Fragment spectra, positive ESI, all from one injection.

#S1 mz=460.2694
- 69.0338 | 3.0
- 80.9479 | 2.8
- 107.0857 | 7.8 "C8H11+"
- 119.0857 | 100.0 "C9H11+"
- 120.0886 | 2.6
- 133.0645 | 2.7
- 135.0806 | 30.5 "C9H11O+"
- 281.1388 | 3.1
- 343.1321 | 2.1
- 373.1362 | 10.4
- 391.1473 | 11.0
Best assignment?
C26H38NO6+; most likely C26H34O6 as [M+NH4]+. No structure assigned. This scan alone may not settle the call. Confidence 0.76. Retention 4.1 min.

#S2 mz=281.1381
- 55.0547 | 13.7 "C4H7+"
- 57.0703 | 15.3 "C4H9+"
- 67.0547 | 16.9 "C5H7+"
- 69.0703 | 38.5 "C5H9+"
- 71.0859 | 6.1 "C5H11+"
- 81.0701 | 46.9 "C6H9+"
- 83.0856 | 37.9 "C6H11+ (C9H10O5 lost)"
- 93.0700 | 6.5 "C7H9+ (C8H12O5 lost)"
- 95.0856 | 54.1 "C7H11+ (C8H10O5 lost)"
- 97.1013 | 19.6 "C7H13+ (C8H8O5 lost)"
- 100.0758 | 5.9
- 105.0701 | 13.2 "C8H9+ (C7H12O5 lost)"
- 107.0856 | 14.8 "C8H11+ (C7H10O5 lost)"
- 109.1011 | 43.8 "C8H13+ (C7H8O5 lost)"
- 110.1047 | 5.0
- 114.0914 | 5.5
- 121.1012 | 18.9 "C9H13+ (C6H8O5 lost)"
- 123.1168 | 16.9 "C9H15+ (C6H6O5 lost)"
- 133.0649 | 100.0 "C9H9O+ (C6H12O4 lost)"
- 133.1012 | 19.2 "C10H13+ (C5H8O5 lost)"
- 135.1170 | 7.1 "C10H15+ (C5H6O5 lost)"
- 137.1329 | 7.1 "C10H17+ (C5H4O5 lost)"
- 147.1170 | 15.8 "C11H15+ (C4H6O5 lost)"
- 149.1325 | 5.5 "C11H17+ (C4H4O5 lost)"
- 161.1331 | 5.5 "C12H17+ (C3H4O5 lost)"
- 165.1634 | 7.1 "C12H21+ (C3O5 lost)"
- 245.2261 | 19.3
- 263.2368 | 19.2
Which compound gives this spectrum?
C15H21O5+; most likely C15H20O5 as [M+H]+. No structure assigned. Confidence 0.86. Retention 4.1 min.

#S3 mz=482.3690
- 57.0340 | 100.0 "C3H5O+"
- 59.0497 | 33.8 "C3H7O+"
- 81.0702 | 3.8
- 88.9758 | 2.1
- 99.0805 | 22.7 "C6H11O+"
- 101.0964 | 3.8
- 115.0757 | 13.2 "C6H11O2+"
- 116.0801 | 2.0
- 117.0910 | 8.9 "C6H13O2+"
- 122.1419 | 2.1
- 157.1225 | 56.6 "C9H17O2+"
- 215.1640 | 2.2
- 343.1357 | 2.5
- 465.7615 | 2.5
Identity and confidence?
C24H52NO8+; most likely C24H48O8 as [M+NH4]+. No structure assigned. Likely class: Organooxygen compounds. Confidence 0.88. Retention 4.0 min.
Chance of each structure for C24H48O8 [M+NH4]+: C=CCOCC(C)OCC(C)OCC(C)OCC(C)OCC(C)OCC(C)OCC(C)O (in silico) (0.22); something else (0.78)

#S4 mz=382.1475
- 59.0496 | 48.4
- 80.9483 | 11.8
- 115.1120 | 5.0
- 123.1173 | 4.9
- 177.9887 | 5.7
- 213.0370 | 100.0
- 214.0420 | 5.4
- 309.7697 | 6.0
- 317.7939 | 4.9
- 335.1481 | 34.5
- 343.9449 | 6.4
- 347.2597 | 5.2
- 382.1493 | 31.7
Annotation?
Ranked ion formulas (unconfirmed): C22H24NO3S+ (score 0.51, explains 61%); C16H25NNaO8+ (score 0.34, explains 61%). Top candidate: [M+H]+ of C22H23NO3S. If C22H24NO3S+: fragment formulas: 213.0370 C13H9OS+, 123.1173 C9H15+, 115.1120 C7H15O+, 59.0496 C3H7O+. Retention 3.9 min.

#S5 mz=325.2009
- 57.0704 | 7.1 "C4H9+"
- 80.9482 | 5.6
- 111.0443 | 4.6 "C6H7O2+"
- 115.0390 | 4.1 "C5H7O3+"
- 131.0855 | 3.4
- 153.0547 | 8.6 "C8H9O3+ (C10H20O2 lost)"
- 181.0490 | 6.9 "C9H9O4+ (C9H20O lost)"
- 191.1066 | 5.3 "C12H15O2+ (C6H14O3 lost)"
- 209.1175 | 100.0 "C12H17O3+ (C6H12O2 lost)"
- 210.1211 | 5.8
- 237.1123 | 93.7 "C13H17O4+ (C5H12O lost)"
- 238.1158 | 5.6
- 251.1275 | 2.1
- 269.1387 | 19.4 "C14H21O5+ (C4H8 lost)"
- 293.1742 | 8.5 "C17H25O4+ (CH4O lost)"
- 325.2008 | 5.2 "C18H29O5+ precursor"
Identity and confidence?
C18H29O5+; most likely C18H28O5 as [M+H]+. No structure assigned. Confidence 0.83. Retention 4.2 min.

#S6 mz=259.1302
- 57.0704 | 7.2 "C4H9+"
- 77.9661 | 3.6
- 80.9479 | 5.9
- 100.0212 | 3.8
- 152.8432 | 4.1
- 203.0680 | 100.0 "C10H12NaO3+ (C4H8 lost)"
Identity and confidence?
Ion formula probably C14H20NaO3+. Confidence 0.68. Retention 4.0 min.

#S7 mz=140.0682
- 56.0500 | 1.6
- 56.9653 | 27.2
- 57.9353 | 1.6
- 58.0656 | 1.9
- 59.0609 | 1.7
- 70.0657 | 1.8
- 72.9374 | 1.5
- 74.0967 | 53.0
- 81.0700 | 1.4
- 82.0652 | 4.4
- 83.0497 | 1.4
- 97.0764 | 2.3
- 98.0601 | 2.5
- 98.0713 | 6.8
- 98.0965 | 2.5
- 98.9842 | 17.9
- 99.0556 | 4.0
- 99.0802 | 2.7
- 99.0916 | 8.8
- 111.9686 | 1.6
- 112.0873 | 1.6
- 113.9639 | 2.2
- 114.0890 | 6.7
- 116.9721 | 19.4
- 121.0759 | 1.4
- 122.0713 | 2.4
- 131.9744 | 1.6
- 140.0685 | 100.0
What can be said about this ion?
Small ions: 99.0556 C4H7N2O+, 98.0713 C4H8N3+. Retention 4.1 min.

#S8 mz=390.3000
- 57.0704 | 6.2 "C4H9+"
- 71.0859 | 11.5 "C5H11+"
- 78.9845 | 1.6
- 80.9480 | 3.6
- 139.9937 | 1.7
- 149.0236 | 64.7 "C8H5O3+"
- 167.0337 | 7.1
- 239.0123 | 1.5
- 256.8677 | 1.8
- 390.2985 | 100.0 "C24H40NO3+ precursor"
What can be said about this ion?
Ion formula probably C24H40NO3+. Likely class: Benzene and substituted derivatives. Confidence 0.52. Retention 4.2 min.

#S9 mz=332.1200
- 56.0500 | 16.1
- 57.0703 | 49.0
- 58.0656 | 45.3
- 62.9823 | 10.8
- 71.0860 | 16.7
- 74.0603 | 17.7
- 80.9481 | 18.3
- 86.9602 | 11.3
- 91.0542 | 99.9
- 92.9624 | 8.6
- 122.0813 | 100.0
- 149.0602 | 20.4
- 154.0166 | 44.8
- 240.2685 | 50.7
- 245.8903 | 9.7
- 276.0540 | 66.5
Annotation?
Small ions: 122.0813 C4H12NO3+, 91.0542 C7H7+, 74.0603 C3H8NO+, 71.0860 C5H11+, 58.0656 C3H8N+, 57.0703 C4H9+, 56.0500 C3H6N+. Often a marker: 91.0542 (benzyl or tropylium); isomers are possible. Retention 4.2 min.

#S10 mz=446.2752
- 69.0083 | 5.0
- 80.9479 | 9.7
- 82.9452 | 7.2
- 97.0287 | 8.7 "C5H5O2+"
- 119.0856 | 100.0 "C9H11+"
- 133.0648 | 40.0 "C9H9O+"
- 135.0805 | 26.1 "C9H11O+"
- 204.0876 | 7.1 "C8H14NO5+"
- 220.8631 | 6.2
- 338.3912 | 5.7
What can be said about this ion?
Ion formula probably C22H40NO8+. Another ion of the same compound would help confirm this. Confidence 0.77. Retention 3.9 min.

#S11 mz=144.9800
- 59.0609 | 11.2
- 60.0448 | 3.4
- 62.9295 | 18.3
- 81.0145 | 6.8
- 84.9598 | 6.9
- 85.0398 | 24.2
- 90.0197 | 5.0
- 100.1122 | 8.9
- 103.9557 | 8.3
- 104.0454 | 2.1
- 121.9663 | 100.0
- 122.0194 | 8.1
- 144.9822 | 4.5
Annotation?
Unknown. Retention 4.2 min.

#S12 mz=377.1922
- 55.0547 | 27.9 "C4H7+"
- 56.0500 | 43.5
- 56.0625 | 14.1
- 67.0546 | 2.7
- 69.0338 | 3.7
- 70.0655 | 3.8
- 81.0702 | 13.2 "C6H9+"
- 83.0494 | 33.2 "C5H7O+"
- 83.0856 | 15.5 "C6H11+"
- 84.0445 | 100.0
- 85.0649 | 4.2 "C5H9O+"
- 86.0602 | 32.6
- 95.0854 | 6.9 "C7H11+"
- 97.1014 | 3.2
- 107.0855 | 25.7 "C8H11+"
- 109.1016 | 6.4 "C8H13+"
- 112.0883 | 16.3
- 114.0548 | 6.9
- 115.0391 | 30.6 "C5H7O3+"
- 122.1091 | 44.9
- 123.1169 | 64.2 "C9H15+"
- 124.0757 | 7.6
- 125.0962 | 66.3 "C8H13O+"
- 135.1168 | 2.8
- 139.1120 | 7.9 "C9H15O+"
- 140.1198 | 18.1
- 159.0285 | 3.5
- 170.1174 | 31.0
Best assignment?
Ion formula probably C19H30NaO6+. This scan alone may not settle the call. Confidence 0.76. Retention 3.9 min.

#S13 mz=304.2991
- 58.0656 | 16.1 "C3H8N+"
- 71.0856 | 1.3
- 88.0756 | 1.9
- 90.9767 | 2.7
- 91.0543 | 48.3 "C7H7+"
- 101.0710 | 3.1
- 106.0866 | 2.6
- 212.2374 | 25.7 "C14H30N+ (C7H8 lost)"
- 268.3011 | 2.4
- 281.7772 | 1.5
- 304.3004 | 100.0 "C21H38N+ precursor"
Annotation?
Likely Benzododecinium, CCCCCCCCCCCC[N+](C)(C)Cc1ccccc1 or a close isomer (C21H38N, [M]+). Likely class: Benzene and substituted derivatives. Confidence 0.72. Retention 4.0 min.
Chance of each structure for C21H38N [M]+: Benzododecinium, CCCCCCCCCCCC[N+](C)(C)Cc1ccccc1 (0.72); something else (0.28)

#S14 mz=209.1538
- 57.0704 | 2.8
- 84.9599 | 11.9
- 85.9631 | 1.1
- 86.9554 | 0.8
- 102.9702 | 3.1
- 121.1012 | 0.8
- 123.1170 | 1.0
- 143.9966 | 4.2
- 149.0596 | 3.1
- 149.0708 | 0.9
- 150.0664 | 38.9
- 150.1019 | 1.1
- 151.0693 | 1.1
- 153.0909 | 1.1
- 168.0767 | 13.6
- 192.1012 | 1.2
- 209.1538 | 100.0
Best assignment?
Composition C13H21O2+; not identified further. This scan alone may not settle the call. Retention 4.0 min.

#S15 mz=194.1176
- 58.0656 | 17.4 "C3H8N+ (C8H8O2 lost)"
- 89.0600 | 2.2
- 95.0492 | 3.3 "C6H7O+ (C5H9NO lost)"
- 107.0493 | 2.5 "C7H7O+ (C4H9NO lost)"
- 135.0442 | 56.0 "C8H7O2+ (C3H9N lost)"
- 136.0472 | 1.8
- 149.0601 | 1.4
- 167.0702 | 4.2
- 194.1178 | 100.0 "C11H16NO2+ precursor"
Which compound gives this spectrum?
C11H16NO2+; most likely C11H16NO2 as [M]+. No structure assigned. Confidence 0.87. Retention 4.0 min.
Chance of each structure for C11H16NO2 [M]+: (4-carboxyphenyl)methyl-trimethylazanium, C[N+](C)(C)Cc1ccc(C(=O)O)cc1 (0.57); (3-carboxyphenyl)methyl-trimethylazanium, C[N+](C)(C)Cc1cccc(C(=O)O)c1 (0.06); something else (0.37)

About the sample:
Source given for the study: environmental samples
Mass spectrometer: Q Exactive
Preparation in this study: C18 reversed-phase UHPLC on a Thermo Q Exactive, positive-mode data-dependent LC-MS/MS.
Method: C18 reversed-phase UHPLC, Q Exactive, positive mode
Project: EMP 500 Metabolomics
MassIVE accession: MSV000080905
